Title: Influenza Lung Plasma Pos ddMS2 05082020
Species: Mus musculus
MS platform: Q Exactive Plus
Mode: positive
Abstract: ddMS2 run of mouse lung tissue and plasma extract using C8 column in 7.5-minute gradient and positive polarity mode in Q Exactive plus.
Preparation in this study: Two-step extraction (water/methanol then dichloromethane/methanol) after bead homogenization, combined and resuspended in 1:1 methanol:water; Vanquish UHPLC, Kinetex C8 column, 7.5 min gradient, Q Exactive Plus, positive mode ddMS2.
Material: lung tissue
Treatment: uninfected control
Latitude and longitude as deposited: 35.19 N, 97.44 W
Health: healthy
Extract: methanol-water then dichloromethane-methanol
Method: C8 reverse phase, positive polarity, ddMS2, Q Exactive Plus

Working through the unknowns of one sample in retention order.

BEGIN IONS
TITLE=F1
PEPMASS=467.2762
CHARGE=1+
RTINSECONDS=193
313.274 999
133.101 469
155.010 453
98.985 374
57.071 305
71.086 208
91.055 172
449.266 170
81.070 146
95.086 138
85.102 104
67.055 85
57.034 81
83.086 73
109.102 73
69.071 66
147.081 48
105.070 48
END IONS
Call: Tentative composition C22H44O8P+. (p = 0.82).
Peaks: 57.034: C3H5O+ | 57.071: C4H9+ | 67.055: C5H7+ | 69.071: C5H9+ | 71.086: C5H11+ | 81.070: C6H9+ | 83.086: C6H11+ | 85.102: C6H13+ | 91.055: C7H7+ | 95.086: C7H11+ | 98.985: H4O4P+ | 105.070: C8H9+ | 109.102: C8H13+ | 133.101: C10H13+ | 147.081: C10H11O+ | 155.010: C3H8O5P+ | 449.266: C22H42O7P+ loss of H2O

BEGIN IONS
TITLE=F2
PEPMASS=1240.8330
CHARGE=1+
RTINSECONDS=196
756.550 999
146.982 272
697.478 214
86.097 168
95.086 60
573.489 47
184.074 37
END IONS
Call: Small ions: 95.086 C7H11+, 86.097 C5H12N+.

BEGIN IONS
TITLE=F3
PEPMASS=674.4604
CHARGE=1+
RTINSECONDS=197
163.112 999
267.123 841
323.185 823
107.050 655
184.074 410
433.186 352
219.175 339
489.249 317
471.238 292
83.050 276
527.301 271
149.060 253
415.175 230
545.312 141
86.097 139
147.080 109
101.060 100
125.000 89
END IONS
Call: Small ions: 107.050 C7H7O+, 101.060 C5H9O2+, 86.097 C5H12N+, 83.050 C5H7O+.

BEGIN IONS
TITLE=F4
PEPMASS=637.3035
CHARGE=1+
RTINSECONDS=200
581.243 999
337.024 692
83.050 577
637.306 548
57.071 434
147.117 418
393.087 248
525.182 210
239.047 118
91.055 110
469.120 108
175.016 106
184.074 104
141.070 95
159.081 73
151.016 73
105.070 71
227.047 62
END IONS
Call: Tentative composition C33H51O8P2+. (p = 0.66).
Peaks: 57.071: C4H9+ | 83.050: C5H7O+ | 91.055: C7H7+ | 105.070: C8H9+ | 141.070: C11H9+ | 147.117: C11H15+ | 151.016: C4H8O4P+ | 159.081: C11H11O+ | 175.016: C6H8O4P+ | 184.074: C9H12O4+• | 227.047: C10H12O4P+ | 239.047: C11H12O4P+ | 337.024: C11H15O8P2+ | 393.087: C15H23O8P2+ | 469.120: C21H27O8P2+ | 525.182: C25H35O8P2+ | 581.243: C29H43O8P2+ loss of C4H8 | 637.306: C33H51O8P2+ precursor
Possible structures for C33H50O8P2 [M+H]+ (probability): CC(C)(C)c1ccc(OP2(=O)OCC3(CO2)COP(=O)(Oc2ccc(C(C)(C)C)cc2C(C)(C)C)OC3)c(C(C)(C)C)c1 (49%) | none of these (51%)

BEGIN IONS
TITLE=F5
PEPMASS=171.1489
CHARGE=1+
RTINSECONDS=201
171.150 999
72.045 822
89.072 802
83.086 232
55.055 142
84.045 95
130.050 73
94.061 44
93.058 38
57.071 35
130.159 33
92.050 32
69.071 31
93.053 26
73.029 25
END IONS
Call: Tentatively 3-Cyclohexyl-1,1-dimethylurea, CN(C)C(=O)NC1CCCCC1 (C9H18N2O, [M+H]+). (p = 0.54).
Peaks: 55.055: C4H7+ | 57.071: C4H9+ | 72.045: C3H6NO+ loss of C6H13N | 83.086: C6H11+ loss of C3H8N2O | 84.045: C4H6NO+ loss of C5H13N | 89.072: C3H9N2O+ loss of C6H10 | 171.150: C9H19N2O+ precursor
Possible structures for C9H18N2O [M+H]+ (probability): 3-Cyclohexyl-1,1-dimethylurea, CN(C)C(=O)NC1CCCCC1 (54%) | none of these (46%)

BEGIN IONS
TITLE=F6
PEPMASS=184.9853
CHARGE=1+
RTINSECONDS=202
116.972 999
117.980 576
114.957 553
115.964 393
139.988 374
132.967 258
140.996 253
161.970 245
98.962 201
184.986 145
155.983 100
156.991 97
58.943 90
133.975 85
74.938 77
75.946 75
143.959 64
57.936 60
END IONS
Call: Reads as inorganic or metal-containing ion. (p = 0.80)

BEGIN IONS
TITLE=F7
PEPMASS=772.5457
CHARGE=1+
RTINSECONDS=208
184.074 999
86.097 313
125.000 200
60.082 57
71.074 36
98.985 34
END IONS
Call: Likely the lipid PC 34:3;O (C42H78NO9P, [M+H]+). (p = 0.87).
Peaks: 60.082: C3H10N+ | 86.097: C5H12N+ | 125.000: C2H6O4P+ | 184.074: C5H15NO4P+

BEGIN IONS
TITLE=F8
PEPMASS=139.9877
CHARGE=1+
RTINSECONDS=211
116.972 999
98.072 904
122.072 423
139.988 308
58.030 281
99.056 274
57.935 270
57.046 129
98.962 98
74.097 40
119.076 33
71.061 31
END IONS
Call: Not annotated.

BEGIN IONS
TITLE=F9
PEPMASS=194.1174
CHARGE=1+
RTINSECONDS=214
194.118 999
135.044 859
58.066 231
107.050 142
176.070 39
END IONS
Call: Likely formula C11H16NO2 ([M]+, ion C11H16NO2+). (p = 0.87).
Peaks: 58.066: C3H8N+ | 107.050: C7H7O+ loss of C4H9NO | 135.044: C8H7O2+ loss of C3H9N | 194.118: C11H16NO2+ precursor
Possible structures for C11H16NO2 [M]+ (probability): (4-carboxyphenyl)methyl-trimethylazanium, C[N+](C)(C)Cc1ccc(C(=O)O)cc1 (57%) | (3-carboxyphenyl)methyl-trimethylazanium, C[N+](C)(C)Cc1cccc(C(=O)O)c1 (6%) | none of these (37%)

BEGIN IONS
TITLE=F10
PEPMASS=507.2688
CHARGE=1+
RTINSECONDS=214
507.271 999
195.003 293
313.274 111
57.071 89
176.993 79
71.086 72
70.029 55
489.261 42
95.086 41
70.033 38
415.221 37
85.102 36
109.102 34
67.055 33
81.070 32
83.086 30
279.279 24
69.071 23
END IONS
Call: Likely the lipid LPG 16:0 (C22H45O9P, [M+Na]+). (p = 0.86).
Peaks: 57.071: C4H9+ | 67.055: C5H7+ | 69.071: C5H9+ | 71.086: C5H11+ | 81.070: C6H9+ | 83.086: C6H11+ | 85.102: C6H13+ | 95.086: C7H11+ | 109.102: C8H13+ | 176.993: C3H7NaO5P+ | 195.003: C3H9NaO6P+ | 313.274: C19H37O3+ | 489.261: C22H43NaO8P+ loss of H2O | 507.271: C22H45NaO9P+ precursor

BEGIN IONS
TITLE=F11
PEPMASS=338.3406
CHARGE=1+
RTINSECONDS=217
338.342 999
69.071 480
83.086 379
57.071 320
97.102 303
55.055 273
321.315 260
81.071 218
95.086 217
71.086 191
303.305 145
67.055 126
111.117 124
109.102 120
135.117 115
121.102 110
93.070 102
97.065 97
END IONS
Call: Likely formula C22H43NO ([M+H]+, ion C22H44NO+). Class: Fatty Acyls. (p = 0.93).
Peaks: 55.055: C4H7+ | 57.071: C4H9+ | 67.055: C5H7+ | 69.071: C5H9+ | 71.086: C5H11+ | 81.071: C6H9+ | 83.086: C6H11+ | 93.070: C7H9+ | 95.086: C7H11+ | 97.065: C6H9O+ | 97.102: C7H13+ | 109.102: C8H13+ | 111.117: C8H15+ | 121.102: C9H13+ | 135.117: C10H15+ | 303.305: C22H39+ loss of H2O + NH3 | 321.315: C22H41O+ loss of NH3 | 338.342: C22H44NO+ precursor

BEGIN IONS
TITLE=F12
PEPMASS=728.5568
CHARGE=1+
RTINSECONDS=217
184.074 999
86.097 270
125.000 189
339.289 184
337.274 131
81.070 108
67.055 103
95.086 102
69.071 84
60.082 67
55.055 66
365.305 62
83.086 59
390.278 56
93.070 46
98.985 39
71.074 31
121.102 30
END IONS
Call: Tentative composition C41H79NO7P+. (p = 0.84).
Peaks: 55.055: C4H7+ | 60.082: C3H10N+ | 67.055: C5H7+ | 69.071: C5H9+ | 81.070: C6H9+ | 83.086: C6H11+ | 86.097: C5H12N+ | 93.070: C7H9+ | 95.086: C7H11+ | 125.000: C2H6O4P+ | 184.074: C5H15NO4P+ | 337.274: C21H37O3+ | 365.305: C23H41O3+ | 390.278: C20H41NO4P+

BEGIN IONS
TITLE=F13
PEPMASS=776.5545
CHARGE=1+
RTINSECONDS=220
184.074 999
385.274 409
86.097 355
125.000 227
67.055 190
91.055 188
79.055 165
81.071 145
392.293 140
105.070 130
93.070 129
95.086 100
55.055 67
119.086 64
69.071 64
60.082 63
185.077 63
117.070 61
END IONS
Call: Tentative composition C45H79NO7P+. Class: Glycerophospholipids. (p = 0.85).
Peaks: 55.055: C4H7+ | 60.082: C3H10N+ | 67.055: C5H7+ | 69.071: C5H9+ | 79.055: C6H7+ | 81.071: C6H9+ | 86.097: C5H12N+ | 91.055: C7H7+ | 93.070: C7H9+ | 95.086: C7H11+ | 105.070: C8H9+ | 117.070: C9H9+ | 119.086: C9H11+ | 125.000: C2H6O4P+ | 184.074: C5H15NO4P+ | 392.293: C20H43NO4P+

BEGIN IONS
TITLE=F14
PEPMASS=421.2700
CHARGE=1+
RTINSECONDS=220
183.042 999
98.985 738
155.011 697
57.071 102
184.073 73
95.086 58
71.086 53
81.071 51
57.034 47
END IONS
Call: Tentative composition C21H42O6P+. (p = 0.58).
Peaks: 57.034: C3H5O+ | 57.071: C4H9+ | 71.086: C5H11+ | 81.071: C6H9+ | 95.086: C7H11+ | 98.985: H4O4P+ | 155.011: C3H8O5P+ | 183.042: C5H12O5P+

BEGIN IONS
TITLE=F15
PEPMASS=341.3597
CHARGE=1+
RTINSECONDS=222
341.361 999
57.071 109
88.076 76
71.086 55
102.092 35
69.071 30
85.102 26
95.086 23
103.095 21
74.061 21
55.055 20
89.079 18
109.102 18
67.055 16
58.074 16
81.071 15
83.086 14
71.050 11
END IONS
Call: Likely formula C22H45NO ([M+H]+, ion C22H46NO+). What was isolated is the M+1 isotope of that ion. (p = 0.76)

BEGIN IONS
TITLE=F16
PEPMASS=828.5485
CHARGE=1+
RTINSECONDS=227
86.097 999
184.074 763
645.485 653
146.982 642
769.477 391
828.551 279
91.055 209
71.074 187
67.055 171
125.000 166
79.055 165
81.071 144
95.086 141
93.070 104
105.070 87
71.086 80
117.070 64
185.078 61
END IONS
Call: Likely formula C46H80NO8P ([M+Na]+, ion C46H80NNaO8P+). Class: Glycerophospholipids. (p = 0.84).
Peaks: 67.055: C5H7+ | 71.086: C5H11+ | 79.055: C6H7+ | 81.071: C6H9+ | 86.097: C5H12N+ | 91.055: C7H7+ | 93.070: C7H9+ | 95.086: C7H11+ | 105.070: C8H9+ | 117.070: C9H9+ | 146.982: C2H5NaO4P+ | 828.551: C46H80NNaO8P+ precursor

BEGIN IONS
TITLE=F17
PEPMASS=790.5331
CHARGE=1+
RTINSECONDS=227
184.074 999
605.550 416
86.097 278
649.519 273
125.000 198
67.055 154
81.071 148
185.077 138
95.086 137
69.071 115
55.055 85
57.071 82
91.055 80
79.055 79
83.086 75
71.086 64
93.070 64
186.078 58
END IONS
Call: Tentative composition C45H77NO8P+. Class: Glycerophospholipids. (p = 0.86).
Peaks: 55.055: C4H7+ | 57.071: C4H9+ | 67.055: C5H7+ | 69.071: C5H9+ | 71.086: C5H11+ | 79.055: C6H7+ | 81.071: C6H9+ | 83.086: C6H11+ | 86.097: C5H12N+ | 91.055: C7H7+ | 93.070: C7H9+ | 95.086: C7H11+ | 125.000: C2H6O4P+ | 184.074: C5H15NO4P+ | 605.550: C39H73O4+

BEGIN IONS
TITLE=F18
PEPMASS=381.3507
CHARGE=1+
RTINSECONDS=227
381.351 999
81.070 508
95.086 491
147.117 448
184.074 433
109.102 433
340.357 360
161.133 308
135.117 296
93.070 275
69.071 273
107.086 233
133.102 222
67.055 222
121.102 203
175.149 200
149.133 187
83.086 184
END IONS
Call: Small ions: 161.133 C12H17+, 149.133 C11H17+, 147.117 C11H15+, 135.117 C10H15+, 133.102 C10H13+, 121.102 C9H13+, 109.102 C8H13+, 107.086 C8H11+, 95.086 C7H11+, 93.070 C7H9+, 83.086 C6H11+, 81.070 C6H9+, 69.071 C5H9+, 67.055 C5H7+.

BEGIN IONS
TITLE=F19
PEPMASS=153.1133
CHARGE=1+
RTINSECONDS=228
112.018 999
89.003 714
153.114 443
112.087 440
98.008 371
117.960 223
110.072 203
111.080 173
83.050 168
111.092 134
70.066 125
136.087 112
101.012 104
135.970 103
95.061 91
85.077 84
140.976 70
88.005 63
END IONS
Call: Tentative composition C7H13N4+.

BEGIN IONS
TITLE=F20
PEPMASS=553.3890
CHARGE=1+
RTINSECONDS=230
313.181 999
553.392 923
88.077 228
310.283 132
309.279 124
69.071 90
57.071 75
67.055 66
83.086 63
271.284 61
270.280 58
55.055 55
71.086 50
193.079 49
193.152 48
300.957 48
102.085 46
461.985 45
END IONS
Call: Tentative composition C30H58NaO5S+. A better scan would help confirm this. (p = 0.69).
Peaks: 55.055: C4H7+ | 57.071: C4H9+ | 67.055: C5H7+ | 69.071: C5H9+ | 71.086: C5H11+ | 83.086: C6H11+ | 309.279: C18H38NaO2+ | 313.181: C15H30NaO3S+ | 553.392: C30H58NaO5S+ precursor
Possible structures for C30H58O5S [M+Na]+ (probability): Didodecyl 3,3'-sulphinylbispropionate, CCCCCCCCCCCCOC(=O)CC[S+]([O-])CCC(=O)OCCCCCCCCCCCC (24%) | none of these (76%)

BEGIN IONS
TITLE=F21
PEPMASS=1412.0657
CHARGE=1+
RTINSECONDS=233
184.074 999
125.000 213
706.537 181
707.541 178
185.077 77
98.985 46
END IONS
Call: Tentative composition C76H153N2O16P2+. (p = 0.51).
Peaks: 98.985: H4O4P+ | 125.000: C2H6O4P+ | 184.074: C5H15NO4P+

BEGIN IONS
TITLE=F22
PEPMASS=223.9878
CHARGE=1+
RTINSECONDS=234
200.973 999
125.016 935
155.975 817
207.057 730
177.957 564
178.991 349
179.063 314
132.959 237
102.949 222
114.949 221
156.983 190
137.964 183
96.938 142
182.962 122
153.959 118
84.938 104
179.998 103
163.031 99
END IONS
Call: Reads as inorganic or metal-containing ion. A better scan would help confirm this. (p = 0.78)

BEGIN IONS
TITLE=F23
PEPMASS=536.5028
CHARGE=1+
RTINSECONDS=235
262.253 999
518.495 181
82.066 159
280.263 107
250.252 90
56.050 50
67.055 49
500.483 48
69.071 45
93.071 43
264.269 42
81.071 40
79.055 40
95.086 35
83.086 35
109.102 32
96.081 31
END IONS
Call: Tentatively the lipid Cer 34:2;O2 (C34H65NO3, [M+H]+). (p = 0.52).
Peaks: 56.050: C3H6N+ | 67.055: C5H7+ | 69.071: C5H9+ | 82.066: C5H8N+ | 93.071: C7H9+ | 262.253: C18H32N+ | 264.269: C18H34N+ | 500.483: C34H62NO+ loss of 2 H2O | 518.495: C34H64NO2+ loss of H2O

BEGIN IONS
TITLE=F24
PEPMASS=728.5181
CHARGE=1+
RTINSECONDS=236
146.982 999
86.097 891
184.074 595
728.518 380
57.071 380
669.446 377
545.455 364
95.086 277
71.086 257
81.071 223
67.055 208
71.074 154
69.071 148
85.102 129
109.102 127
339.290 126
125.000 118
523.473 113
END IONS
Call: Tentative composition C38H76NNaO8P+. (p = 0.57).
Peaks: 57.071: C4H9+ | 67.055: C5H7+ | 69.071: C5H9+ | 71.086: C5H11+ | 81.071: C6H9+ | 85.102: C6H13+ | 86.097: C5H12N+ | 95.086: C7H11+ | 109.102: C8H13+ | 146.982: C2H5NaO4P+ | 545.455: C33H62NaO4+ | 728.518: C38H76NNaO8P+ precursor

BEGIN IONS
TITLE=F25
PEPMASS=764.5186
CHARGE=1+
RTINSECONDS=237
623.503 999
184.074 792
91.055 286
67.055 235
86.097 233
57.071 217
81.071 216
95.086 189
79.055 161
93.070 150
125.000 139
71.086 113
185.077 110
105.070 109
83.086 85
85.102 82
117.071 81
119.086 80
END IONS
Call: The ion is C43H75NO8P+. Class: Glycerophospholipids. (p = 1.00).
Peaks: 57.071: C4H9+ | 67.055: C5H7+ | 71.086: C5H11+ | 79.055: C6H7+ | 81.071: C6H9+ | 83.086: C6H11+ | 85.102: C6H13+ | 86.097: C5H12N+ | 91.055: C7H7+ | 93.070: C7H9+ | 95.086: C7H11+ | 105.070: C8H9+ | 117.071: C9H9+ | 119.086: C9H11+ | 125.000: C2H6O4P+ | 184.074: C5H15NO4P+
